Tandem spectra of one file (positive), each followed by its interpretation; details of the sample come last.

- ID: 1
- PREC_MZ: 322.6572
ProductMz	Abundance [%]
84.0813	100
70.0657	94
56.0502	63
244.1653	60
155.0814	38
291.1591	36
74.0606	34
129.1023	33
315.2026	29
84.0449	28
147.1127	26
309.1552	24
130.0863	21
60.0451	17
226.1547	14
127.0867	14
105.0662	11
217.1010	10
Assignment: Low-mass fragments fit 105.0662 C3H9N2O2+, 84.0813 C5H10N+, 84.0449 C4H6NO+. Often a marker: 84.0813 (lysine or pipecolate immonium), 84.0449 (glutamate or glutamine fragment); isomers are possible. Energy setting: 30.

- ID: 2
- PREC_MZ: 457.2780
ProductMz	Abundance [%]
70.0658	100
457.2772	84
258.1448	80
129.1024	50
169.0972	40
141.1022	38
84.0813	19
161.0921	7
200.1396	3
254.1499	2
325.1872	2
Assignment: Tentative composition C20H37N6O6+. This ion alone may not settle the call. Energy setting: 30.
Peak formulas, by exact mass: 70.0658: C4H8N+; 84.0813: C5H10N+; 129.1024: C6H13N2O+; 141.1022: C7H13N2O+; 161.0921: C6H13N2O3+; 169.0972: C8H13N2O2+; 258.1448: C11H20N3O4+; 457.2772: C20H37N6O6+ precursor

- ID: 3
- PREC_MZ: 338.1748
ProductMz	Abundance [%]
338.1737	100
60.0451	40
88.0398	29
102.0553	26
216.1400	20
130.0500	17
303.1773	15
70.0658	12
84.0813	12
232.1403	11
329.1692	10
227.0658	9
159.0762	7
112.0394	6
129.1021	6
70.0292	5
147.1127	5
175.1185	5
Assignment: Low-mass fragments fit 159.0762 C6H11N2O3+, 147.1127 C6H15N2O2+, 130.0500 C5H8NO3+, 129.1021 C6H13N2O+, 112.0394 C5H6NO2+, 102.0553 C4H8NO2+, 88.0398 C3H6NO2+, 70.0292 C3H4NO+. Energy setting: 30.
